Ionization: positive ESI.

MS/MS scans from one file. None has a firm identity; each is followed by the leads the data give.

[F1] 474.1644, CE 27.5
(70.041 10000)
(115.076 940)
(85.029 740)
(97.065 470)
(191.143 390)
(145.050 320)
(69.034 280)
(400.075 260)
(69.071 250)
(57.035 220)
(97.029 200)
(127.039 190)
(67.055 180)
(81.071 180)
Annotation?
Tentative composition C20H29ClN3O8+.
Assigned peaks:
  m/z 85.029 C4H5O2+
  m/z 97.065 C6H9O+
  m/z 115.076 C6H11O2+
Candidates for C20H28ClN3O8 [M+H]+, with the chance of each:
  0.14 CC(C)(CO)C(OC1OC(CO)C(O)C(O)C1O)C(Oc1ccc(Cl)cc1)n1cncn1 (in silico)
  0.07 CC(C)(COC1OC(CO)C(O)C(O)C1O)C(O)C(Oc1ccc(Cl)cc1)n1cncn1
  0.79 not listed

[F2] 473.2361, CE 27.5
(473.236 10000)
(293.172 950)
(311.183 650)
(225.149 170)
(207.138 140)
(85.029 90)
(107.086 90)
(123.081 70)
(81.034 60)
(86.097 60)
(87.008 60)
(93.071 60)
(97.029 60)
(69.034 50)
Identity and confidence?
Precursor loses C6H10O5 to 311.183, C6H12O6 to 293.172. By mass alone: 123.081 C8H11O+, 107.086 C8H11+, 97.029 C5H5O2+, 93.071 C7H9+, 87.008 C3H3O3+, 86.097 C5H12N+, 85.029 C4H5O2+, 81.034 C5H5O+, 69.034 C4H5O+. Tentative formulas, best first: C21H38NaO10+ (96% of fragment height). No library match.

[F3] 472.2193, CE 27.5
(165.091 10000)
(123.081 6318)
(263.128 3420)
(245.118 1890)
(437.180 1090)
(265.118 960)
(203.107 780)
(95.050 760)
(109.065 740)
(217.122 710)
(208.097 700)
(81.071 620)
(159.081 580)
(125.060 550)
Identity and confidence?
By mass alone: 125.060 C7H9O2+, 123.081 C8H11O+, 109.065 C7H9O+, 95.050 C6H7O+, 81.071 C6H9+. Tentative formulas, best first: C22H34NO10+ (89% of fragment height). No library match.

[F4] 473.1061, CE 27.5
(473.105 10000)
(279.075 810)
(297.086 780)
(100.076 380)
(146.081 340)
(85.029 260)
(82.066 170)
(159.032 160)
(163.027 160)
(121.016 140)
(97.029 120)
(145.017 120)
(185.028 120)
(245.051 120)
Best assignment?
By mass alone: 146.081 C6H12NO3+, 100.076 C5H10NO+, 97.029 C5H5O2+, 85.029 C4H5O2+. No formula scored well. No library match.

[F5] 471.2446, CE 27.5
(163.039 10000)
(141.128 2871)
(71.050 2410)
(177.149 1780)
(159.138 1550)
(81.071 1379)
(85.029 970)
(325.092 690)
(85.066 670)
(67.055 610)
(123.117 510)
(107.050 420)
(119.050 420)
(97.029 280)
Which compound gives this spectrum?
By mass alone: 159.138 C9H19O2+, 141.128 C9H17O+, 123.117 C9H15+, 85.066 C5H9O+, 85.029 C4H5O2+. No formula scored well. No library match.

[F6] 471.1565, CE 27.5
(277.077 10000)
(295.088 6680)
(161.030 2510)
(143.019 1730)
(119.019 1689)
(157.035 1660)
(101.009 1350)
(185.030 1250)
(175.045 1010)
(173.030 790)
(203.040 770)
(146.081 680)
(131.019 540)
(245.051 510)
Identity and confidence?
By mass alone: 146.081 C6H12NO3+. Tentative formulas, best first: C22H28N2NaO6S+ (91% of fragment height). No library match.

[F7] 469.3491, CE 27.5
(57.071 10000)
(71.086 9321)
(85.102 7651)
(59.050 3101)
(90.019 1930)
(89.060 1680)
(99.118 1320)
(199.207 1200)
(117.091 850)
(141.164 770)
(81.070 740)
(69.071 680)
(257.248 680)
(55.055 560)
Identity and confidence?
By mass alone: 141.164 C10H21+, 117.091 C6H13O2+, 99.118 C7H15+, 89.060 C4H9O2+, 85.102 C6H13+, 81.070 C6H9+, 69.071 C5H9+. Often a marker: 89.060 (polyethylene glycol unit); isomers are possible. No formula scored well. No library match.

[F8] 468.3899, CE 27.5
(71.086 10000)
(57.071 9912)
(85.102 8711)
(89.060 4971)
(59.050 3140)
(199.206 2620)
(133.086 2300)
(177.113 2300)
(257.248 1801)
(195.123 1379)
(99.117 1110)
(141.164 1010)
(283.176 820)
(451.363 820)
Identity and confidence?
[M+NH4]+ of C24H50O7; a weak lead is Hexaethylene glycol monododecyl ether, CCCCCCCCCCCCOCCOCCOCCOCCOCCOCCO or something close to it. Class: Organooxygen compounds.
Assigned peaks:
  m/z 57.071 C4H9+
  m/z 59.050 C3H7O+
  m/z 71.086 C5H11+
  m/z 85.102 C6H13+
  m/z 99.117 C7H15+
  m/z 141.164 C10H21+
  m/z 195.123 C8H19O5+
  m/z 199.206 C13H27O+
  m/z 257.248 C16H33O2+
  m/z 283.176 C12H27O7+
  m/z 451.363 C24H51O7+ (NH3 lost)
Candidates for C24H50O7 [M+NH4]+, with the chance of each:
  0.54 Hexaethylene glycol monododecyl ether, CCCCCCCCCCCCOCCOCCOCCOCCOCCOCCO
  0.46 not listed

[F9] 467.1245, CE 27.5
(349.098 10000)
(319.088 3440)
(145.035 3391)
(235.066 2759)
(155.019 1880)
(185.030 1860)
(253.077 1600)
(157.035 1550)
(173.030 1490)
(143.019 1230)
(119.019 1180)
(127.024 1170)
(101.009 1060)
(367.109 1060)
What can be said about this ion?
Precursor loses C12H20O10 to 143.019. Tentative formulas, best first: C22H24N2NaO6S+ (96% of fragment height). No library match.

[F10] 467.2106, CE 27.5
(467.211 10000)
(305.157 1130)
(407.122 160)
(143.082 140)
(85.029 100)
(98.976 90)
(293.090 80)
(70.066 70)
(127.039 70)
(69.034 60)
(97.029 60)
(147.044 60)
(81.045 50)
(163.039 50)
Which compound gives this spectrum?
Precursor loses C6H10O5 to 305.157. By mass alone: 143.082 C6H11N2O2+, 127.039 C6H7O3+, 97.029 C5H5O2+, 85.029 C4H5O2+, 70.066 C4H8N+. No formula scored well. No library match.

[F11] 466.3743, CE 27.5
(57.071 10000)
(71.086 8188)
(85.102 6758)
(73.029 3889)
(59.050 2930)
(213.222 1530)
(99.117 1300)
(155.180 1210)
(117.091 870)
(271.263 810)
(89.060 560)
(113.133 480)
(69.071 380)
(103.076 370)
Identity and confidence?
C24H52NO7+; most likely C24H48O7 as [M+NH4]+. No structure assigned.
Assigned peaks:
  m/z 57.071 C4H9+
  m/z 59.050 C3H7O+
  m/z 71.086 C5H11+
  m/z 73.029 C3H5O2+
  m/z 85.102 C6H13+
  m/z 99.117 C7H15+
  m/z 113.133 C8H17+
  m/z 117.091 C6H13O2+
  m/z 155.180 C11H23+
  m/z 213.222 C14H29O+
  m/z 271.263 C17H35O2+

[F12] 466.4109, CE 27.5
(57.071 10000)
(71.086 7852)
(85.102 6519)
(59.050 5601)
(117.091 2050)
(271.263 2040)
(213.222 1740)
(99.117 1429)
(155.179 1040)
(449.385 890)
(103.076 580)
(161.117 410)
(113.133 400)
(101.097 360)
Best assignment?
[M+NH4]+ of C25H52O6; a weak lead is CCCCCCCCCCCCCCCOCCOCCOCCOCCOCCO or something close to it.
Assigned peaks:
  m/z 57.071 C4H9+
  m/z 59.050 C3H7O+
  m/z 71.086 C5H11+
  m/z 85.102 C6H13+
  m/z 99.117 C7H15+
  m/z 103.076 C5H11O2+
  m/z 113.133 C8H17+
  m/z 117.091 C6H13O2+
  m/z 155.179 C11H23+
  m/z 161.117 C8H17O3+
  m/z 213.222 C14H29O+
  m/z 449.385 C25H53O6+ (NH3 lost)
Candidates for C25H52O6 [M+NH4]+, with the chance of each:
  0.12 CCCCCCCCCCCCCCCOCCOCCOCCOCCOCCO
  0.05 CCCCCCCCCCCCCOCC(C)OCC(C)OCCOCCOCCO
  0.83 not listed

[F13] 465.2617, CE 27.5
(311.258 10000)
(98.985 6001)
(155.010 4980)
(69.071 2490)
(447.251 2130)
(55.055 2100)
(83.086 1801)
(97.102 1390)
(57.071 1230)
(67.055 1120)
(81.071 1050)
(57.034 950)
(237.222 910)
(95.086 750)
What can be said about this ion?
Probably LPG 16:1, C22H43O9P, as [M+H-H2O]+.
Assigned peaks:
  m/z 55.055 C4H7+
  m/z 57.034 C3H5O+
  m/z 57.071 C4H9+
  m/z 67.055 C5H7+
  m/z 69.071 C5H9+
  m/z 81.071 C6H9+
  m/z 83.086 C6H11+
  m/z 95.086 C7H11+
  m/z 97.102 C7H13+
  m/z 98.985 H4O4P+
  m/z 155.010 C3H8O5P+
  m/z 237.222 C16H29O+
  m/z 311.258 C19H35O3+
  m/z 447.251 C22H40O7P+ (H2O lost)

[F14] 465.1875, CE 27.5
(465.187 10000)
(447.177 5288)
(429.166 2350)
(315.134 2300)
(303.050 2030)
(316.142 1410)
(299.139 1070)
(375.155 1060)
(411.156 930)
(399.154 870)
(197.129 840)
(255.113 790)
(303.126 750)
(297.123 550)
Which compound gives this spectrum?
Tentative composition C22H29N2O9+.
Assigned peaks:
  m/z 197.129 C10H17N2O2+
  m/z 255.113 C15H15N2O2+
  m/z 297.123 C17H17N2O3+
  m/z 299.139 C17H19N2O3+
  m/z 303.050 C15H11O7+
  m/z 303.126 C20H17NO2+•
  m/z 315.134 C17H19N2O4+
  m/z 316.142 C17H20N2O4+•
  m/z 375.155 C19H23N2O6+ (C3H6O3 lost)
  m/z 399.154 C18H25NO9+•
  m/z 411.156 C22H23N2O6+ (3 H2O lost)
  m/z 429.166 C22H25N2O7+ (2 H2O lost)
  m/z 447.177 C22H27N2O8+ (H2O lost)
  m/z 465.187 precursor

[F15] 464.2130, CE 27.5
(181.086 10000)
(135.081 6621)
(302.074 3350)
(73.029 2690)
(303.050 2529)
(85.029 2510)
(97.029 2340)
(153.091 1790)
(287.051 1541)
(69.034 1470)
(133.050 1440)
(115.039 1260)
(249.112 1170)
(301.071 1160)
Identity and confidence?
Likely COc1ccc(CCOC2OC(COC3OCC(O)C(O)C3O)C(O)C(O)C2O)cc1 or a close isomer (C20H30O11, [M+NH4]+).
Assigned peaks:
  m/z 69.034 C4H5O+
  m/z 73.029 C3H5O2+
  m/z 85.029 C4H5O2+
  m/z 97.029 C5H5O2+
  m/z 115.039 C5H7O3+
  m/z 133.050 C5H9O4+
  m/z 135.081 C9H11O+
  m/z 153.091 C9H13O2+
  m/z 181.086 C10H13O3+
  m/z 249.112 C14H17O4+

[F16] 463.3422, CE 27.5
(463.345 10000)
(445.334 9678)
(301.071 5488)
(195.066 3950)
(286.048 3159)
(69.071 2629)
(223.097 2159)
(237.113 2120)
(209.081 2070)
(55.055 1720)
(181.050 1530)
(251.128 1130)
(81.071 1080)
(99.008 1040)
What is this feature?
The ion is C28H47O5+.
Assigned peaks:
  m/z 55.055 C4H7+
  m/z 69.071 C5H9+
  m/z 81.071 C6H9+
  m/z 99.008 C4H3O3+
  m/z 181.050 C9H9O4+
  m/z 195.066 C10H11O4+
  m/z 209.081 C11H13O4+
  m/z 223.097 C12H15O4+
  m/z 237.113 C13H17O4+
  m/z 251.128 C14H19O4+
  m/z 463.345 precursor

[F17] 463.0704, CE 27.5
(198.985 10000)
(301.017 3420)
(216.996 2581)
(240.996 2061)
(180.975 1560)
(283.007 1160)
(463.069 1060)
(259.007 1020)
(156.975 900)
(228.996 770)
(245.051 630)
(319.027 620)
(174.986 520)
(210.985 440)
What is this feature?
Precursor loses C6H10O5 to 301.017, C6H12O6 to 283.007. Tentative formulas, best first: C16H24NaO10S2+ (97% of fragment height). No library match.

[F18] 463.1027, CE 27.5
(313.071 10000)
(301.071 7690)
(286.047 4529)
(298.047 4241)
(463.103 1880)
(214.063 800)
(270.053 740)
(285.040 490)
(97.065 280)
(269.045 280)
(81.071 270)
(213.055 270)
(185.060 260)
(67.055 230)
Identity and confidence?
Tentative composition C25H19O9+.
Assigned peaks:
  m/z 285.040 C15H9O6+
  m/z 286.047 C15H10O6+•
  m/z 298.047 C16H10O6+•
  m/z 301.071 C16H13O6+
  m/z 313.071 C17H13O6+
  m/z 463.103 precursor

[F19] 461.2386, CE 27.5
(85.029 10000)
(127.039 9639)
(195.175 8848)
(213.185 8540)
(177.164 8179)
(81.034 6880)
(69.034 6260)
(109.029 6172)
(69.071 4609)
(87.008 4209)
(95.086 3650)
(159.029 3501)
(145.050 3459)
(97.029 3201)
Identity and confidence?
C22H37O10+; most likely C22H36O10 as [M+H]+. No structure assigned.
Assigned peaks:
  m/z 69.034 C4H5O+
  m/z 69.071 C5H9+
  m/z 81.034 C5H5O+
  m/z 85.029 C4H5O2+
  m/z 87.008 C3H3O3+
  m/z 95.086 C7H11+
  m/z 97.029 C5H5O2+
  m/z 109.029 C6H5O2+
  m/z 127.039 C6H7O3+
  m/z 145.050 C6H9O4+
  m/z 159.029 C6H7O5+
  m/z 177.164 C13H21+
  m/z 195.175 C13H23O+
  m/z 213.185 C13H25O2+

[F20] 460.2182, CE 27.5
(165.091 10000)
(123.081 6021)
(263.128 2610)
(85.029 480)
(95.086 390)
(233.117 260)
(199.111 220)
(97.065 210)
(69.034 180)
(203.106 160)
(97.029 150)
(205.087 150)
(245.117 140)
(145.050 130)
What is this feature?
Tentative composition C21H34NO10+.
Assigned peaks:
  m/z 85.029 C4H5O2+
  m/z 123.081 C8H11O+
  m/z 165.091 C10H13O2+
  m/z 263.128 C15H19O4+

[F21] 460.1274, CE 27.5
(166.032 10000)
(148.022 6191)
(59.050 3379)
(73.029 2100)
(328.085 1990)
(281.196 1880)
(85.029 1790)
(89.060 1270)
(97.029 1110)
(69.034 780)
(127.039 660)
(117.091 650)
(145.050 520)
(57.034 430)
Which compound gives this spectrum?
Tentative composition C19H26NO10S+.
Assigned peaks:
  m/z 57.034 C3H5O+
  m/z 59.050 C3H7O+
  m/z 69.034 C4H5O+
  m/z 73.029 C3H5O2+
  m/z 85.029 C4H5O2+
  m/z 89.060 C4H9O2+
  m/z 97.029 C5H5O2+
  m/z 117.091 C6H13O2+
  m/z 127.039 C6H7O3+
  m/z 145.050 C6H9O4+
  m/z 148.022 C8H6NS+
  m/z 166.032 C8H8NOS+
  m/z 328.085 C14H18NO6S+

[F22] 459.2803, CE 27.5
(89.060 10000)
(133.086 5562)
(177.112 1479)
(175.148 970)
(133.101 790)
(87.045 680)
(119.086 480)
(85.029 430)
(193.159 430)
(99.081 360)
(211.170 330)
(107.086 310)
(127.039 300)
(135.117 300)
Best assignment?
[M+H]+ of C20H42O11, probably decaethylene glycol, OCCOCCOCCOCCOCCOCCOCCOCCOCCOCCO. Class: Organooxygen compounds.
Assigned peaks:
  m/z 85.029 C4H5O2+
  m/z 87.045 C4H7O2+
  m/z 89.060 C4H9O2+
  m/z 119.086 C9H11+
  m/z 133.086 C6H13O3+
  m/z 133.101 C10H13+
  m/z 175.148 C13H19+
  m/z 177.112 C8H17O4+
  m/z 193.159 C13H21O+
Candidates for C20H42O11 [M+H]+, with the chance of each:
  0.88 decaethylene glycol, OCCOCCOCCOCCOCCOCCOCCOCCOCCOCCO
  0.12 not listed

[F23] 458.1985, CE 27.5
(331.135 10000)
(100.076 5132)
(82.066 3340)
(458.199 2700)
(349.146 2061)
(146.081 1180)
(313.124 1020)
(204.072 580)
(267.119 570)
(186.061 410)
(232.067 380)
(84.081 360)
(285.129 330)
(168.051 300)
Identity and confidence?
By mass alone: 146.081 C6H12NO3+, 100.076 C5H10NO+, 82.066 C5H8N+. Tentative formulas, best first: C16H32N3O12+ (93% of fragment height). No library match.

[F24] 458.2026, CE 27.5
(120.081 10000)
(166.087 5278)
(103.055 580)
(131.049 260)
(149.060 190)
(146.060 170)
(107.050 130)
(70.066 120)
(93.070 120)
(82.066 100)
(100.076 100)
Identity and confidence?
Tentative composition C21H32NO10+. Class: Carboxylic acids and derivatives.
Assigned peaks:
  m/z 103.055 C8H7+
  m/z 120.081 C8H10N+
  m/z 166.087 C9H12NO2+

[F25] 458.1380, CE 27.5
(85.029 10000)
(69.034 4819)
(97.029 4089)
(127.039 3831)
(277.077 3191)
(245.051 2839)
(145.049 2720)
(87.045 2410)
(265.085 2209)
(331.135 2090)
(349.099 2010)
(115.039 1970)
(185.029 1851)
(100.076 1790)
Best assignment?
By mass alone: 127.039 C6H7O3+, 115.039 C5H7O3+, 100.076 C5H10NO+, 97.029 C5H5O2+, 87.045 C4H7O2+, 85.029 C4H5O2+. No formula scored well. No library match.

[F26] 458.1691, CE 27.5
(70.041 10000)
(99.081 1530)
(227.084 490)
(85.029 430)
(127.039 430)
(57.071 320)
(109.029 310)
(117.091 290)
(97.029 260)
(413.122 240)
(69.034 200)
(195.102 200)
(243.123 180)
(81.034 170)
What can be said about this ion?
[M+H]+ of C20H28ClN3O7; a weak lead is CC(C)(C)C(OC1OC(CO)C(O)C(O)C1O)C(Oc1ccc(Cl)cc1)n1cncn1 or something close to it.
Assigned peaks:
  m/z 85.029 C4H5O2+
  m/z 99.081 C6H11O+
  m/z 127.039 C6H7O3+
  m/z 227.084 C12H16ClO2+
Candidates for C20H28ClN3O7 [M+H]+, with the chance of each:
  0.39 CC(C)(C)C(OC1OC(CO)C(O)C(O)C1O)C(Oc1ccc(Cl)cc1)n1cncn1
  0.61 not listed

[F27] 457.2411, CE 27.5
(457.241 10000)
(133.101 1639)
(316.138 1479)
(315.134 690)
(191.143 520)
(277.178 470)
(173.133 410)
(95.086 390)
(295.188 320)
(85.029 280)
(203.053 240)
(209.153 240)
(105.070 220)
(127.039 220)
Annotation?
Precursor loses C6H10O5 to 295.188, C6H12O6 to 277.178. By mass alone: 173.133 C13H17+, 133.101 C10H13+, 127.039 C6H7O3+, 105.070 C8H9+, 95.086 C7H11+, 85.029 C4H5O2+. No formula scored well. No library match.

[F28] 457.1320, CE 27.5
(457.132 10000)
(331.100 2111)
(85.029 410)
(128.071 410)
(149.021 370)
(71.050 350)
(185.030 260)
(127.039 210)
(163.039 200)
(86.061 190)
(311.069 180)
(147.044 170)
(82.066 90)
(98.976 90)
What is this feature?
C18H26NaO12+; most likely C18H26O12 as [M+Na]+. No structure assigned.
Assigned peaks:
  m/z 71.050 C4H7O+
  m/z 85.029 C4H5O2+
  m/z 127.039 C6H7O3+
  m/z 147.044 C9H7O2+
  m/z 149.021 C6H6NaO3+
  m/z 163.039 C9H7O3+
  m/z 185.030 C4H9O8+
  m/z 331.100 C12H20NaO9+
  m/z 457.132 precursor

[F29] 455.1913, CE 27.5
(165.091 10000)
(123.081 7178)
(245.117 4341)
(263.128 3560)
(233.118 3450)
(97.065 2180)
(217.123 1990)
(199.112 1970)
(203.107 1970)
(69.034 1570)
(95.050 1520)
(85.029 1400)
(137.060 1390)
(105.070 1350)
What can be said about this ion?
By mass alone: 123.081 C8H11O+, 105.070 C8H9+, 97.065 C6H9O+, 95.050 C6H7O+, 85.029 C4H5O2+. No formula scored well. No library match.
